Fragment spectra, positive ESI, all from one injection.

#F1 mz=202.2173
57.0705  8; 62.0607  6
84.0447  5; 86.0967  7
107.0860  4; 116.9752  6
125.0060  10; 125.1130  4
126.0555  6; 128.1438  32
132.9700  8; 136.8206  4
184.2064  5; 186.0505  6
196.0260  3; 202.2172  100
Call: Likely formula C12H27NO ([M+H]+, ion C12H28NO+). (p = 0.74). Retention 222 s.
Annotated peaks: m/z 202.2172 C12H28NO+ (precursor); m/z 184.2064 C12H26N+ (loss of H2O); m/z 128.1438 C8H18N+ (loss of C4H10O); m/z 86.0967 C5H12N+; m/z 62.0607 C2H8NO+; m/z 57.0705 C4H9+

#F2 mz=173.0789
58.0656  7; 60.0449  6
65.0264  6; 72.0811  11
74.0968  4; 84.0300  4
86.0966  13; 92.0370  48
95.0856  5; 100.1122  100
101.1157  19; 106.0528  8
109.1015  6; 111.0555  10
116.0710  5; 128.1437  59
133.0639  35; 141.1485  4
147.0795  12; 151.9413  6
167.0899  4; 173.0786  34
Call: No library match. No confident formula. Small ions: 116.0710 C5H10NO2+, 111.0555 C5H7N2O+. Retention 402 s.

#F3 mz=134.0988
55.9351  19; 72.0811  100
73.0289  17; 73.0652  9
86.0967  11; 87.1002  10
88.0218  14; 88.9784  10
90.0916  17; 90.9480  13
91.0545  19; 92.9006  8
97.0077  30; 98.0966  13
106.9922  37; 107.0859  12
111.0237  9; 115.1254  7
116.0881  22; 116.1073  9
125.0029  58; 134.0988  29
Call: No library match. No confident formula. Neutral losses: H2O to 116.0881. Small ions: 107.0859 C8H11+, 86.0967 C5H12N+, 72.0811 C4H10N+. Retention 15 s.

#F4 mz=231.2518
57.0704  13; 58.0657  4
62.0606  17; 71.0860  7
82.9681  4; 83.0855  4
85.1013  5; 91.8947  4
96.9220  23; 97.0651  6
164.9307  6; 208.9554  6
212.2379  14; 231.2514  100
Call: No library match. No confident formula. Retention 253 s.

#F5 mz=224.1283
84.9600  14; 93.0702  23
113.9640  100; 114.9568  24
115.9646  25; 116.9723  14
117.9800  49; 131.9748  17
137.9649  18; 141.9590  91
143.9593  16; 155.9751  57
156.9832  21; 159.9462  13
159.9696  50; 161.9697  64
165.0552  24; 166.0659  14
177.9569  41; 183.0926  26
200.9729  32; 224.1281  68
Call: Tentative composition C12H18NO3+. This spectrum alone may not be enough to confirm it. Much of the strong signal is not assigned to this ion. Retention 328 s.

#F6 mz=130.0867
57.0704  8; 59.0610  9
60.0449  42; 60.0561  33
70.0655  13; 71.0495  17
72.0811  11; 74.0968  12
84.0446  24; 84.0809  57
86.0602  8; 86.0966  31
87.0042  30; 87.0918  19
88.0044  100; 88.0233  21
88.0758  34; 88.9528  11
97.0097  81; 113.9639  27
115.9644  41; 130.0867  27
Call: Tentative composition C6H12NO2+. Retention 323 s.

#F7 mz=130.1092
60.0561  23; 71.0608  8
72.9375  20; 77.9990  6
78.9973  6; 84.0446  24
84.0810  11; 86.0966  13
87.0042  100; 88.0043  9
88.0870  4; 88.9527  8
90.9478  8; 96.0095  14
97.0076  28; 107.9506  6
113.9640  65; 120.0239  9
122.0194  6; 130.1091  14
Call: Likely formula C4H11N5 ([M+H]+, ion C4H12N5+). Much of the strong signal is not assigned to this ion. Retention 15 s.

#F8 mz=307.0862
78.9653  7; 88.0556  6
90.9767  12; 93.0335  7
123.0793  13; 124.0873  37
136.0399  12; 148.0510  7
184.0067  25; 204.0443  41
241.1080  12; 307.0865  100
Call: Likely Cc1cc(C)nc(NS(=O)(=O)c2ccc(NC=O)cc2)n1 (C13H14N4O3S, [M+H]+). Likely class: Benzene and substituted derivatives. (p = 0.71). Retention 143 s.
Structure candidates for C13H14N4O3S [M+H]+, most likely first: 0.71 Cc1cc(C)nc(NS(=O)(=O)c2ccc(NC=O)cc2)n1; 0.29 something else
Annotated peaks: m/z 307.0865 C13H15N4O3S+ (precursor); m/z 241.1080 C13H13N4O+ (loss of H2O2S); m/z 204.0443 C6H10N3O3S+; m/z 184.0067 C7H6NO3S+ (*S(=O)(=O)c1ccc(NC=O)cc1); m/z 148.0510 C7H6N3O+; m/z 136.0399 C7H6NO2+; m/z 124.0873 C6H10N3+ (*Nc1nc(C)cc(C)n1); m/z 123.0793 C6H9N3+•; m/z 93.0335 C6H5O+

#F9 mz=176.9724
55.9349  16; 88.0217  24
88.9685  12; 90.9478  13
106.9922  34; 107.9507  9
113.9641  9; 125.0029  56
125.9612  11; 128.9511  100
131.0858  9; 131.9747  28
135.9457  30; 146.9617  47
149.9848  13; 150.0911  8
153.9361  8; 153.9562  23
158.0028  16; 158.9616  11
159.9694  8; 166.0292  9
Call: Likely inorganic or metal-containing ion. (p = 0.80). Retention 135 s.

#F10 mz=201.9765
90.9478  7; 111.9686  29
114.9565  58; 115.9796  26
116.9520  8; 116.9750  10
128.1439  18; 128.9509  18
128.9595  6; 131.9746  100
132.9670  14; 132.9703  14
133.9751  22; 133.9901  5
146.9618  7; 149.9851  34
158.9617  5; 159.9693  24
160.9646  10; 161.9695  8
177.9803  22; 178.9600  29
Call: Likely inorganic or metal-containing ion. (p = 0.80). Retention 503 s.

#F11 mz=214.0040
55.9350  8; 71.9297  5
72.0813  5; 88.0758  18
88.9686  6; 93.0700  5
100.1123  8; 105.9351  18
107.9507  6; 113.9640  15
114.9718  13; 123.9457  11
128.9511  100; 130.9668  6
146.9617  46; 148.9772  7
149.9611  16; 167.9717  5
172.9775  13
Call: Likely inorganic or metal-containing ion. (p = 0.80). Retention 18 s.

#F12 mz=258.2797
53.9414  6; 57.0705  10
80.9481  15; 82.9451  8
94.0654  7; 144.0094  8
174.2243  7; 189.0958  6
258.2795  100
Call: Composition C16H36NO+; not identified further. A better scan would help confirm this. Retention 281 s.

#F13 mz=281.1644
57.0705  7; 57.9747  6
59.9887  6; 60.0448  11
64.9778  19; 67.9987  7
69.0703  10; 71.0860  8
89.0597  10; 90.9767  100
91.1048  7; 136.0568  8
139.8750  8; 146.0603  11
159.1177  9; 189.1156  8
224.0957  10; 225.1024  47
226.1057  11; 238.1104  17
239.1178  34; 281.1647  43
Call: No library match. No confident formula. Neutral losses: C3H6 to 239.1178, C4H8 to 225.1024. Small ions: 159.1177 C12H15+, 89.0597 C4H9O2+, 71.0860 C5H11+, 69.0703 C5H9+, 60.0448 C2H6NO+, 57.0705 C4H9+. Retention 498 s.

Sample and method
MS platform: Q Exactive
Sample: run type: blank
Data set: IBD Stool Samples Metabolomics
Accession: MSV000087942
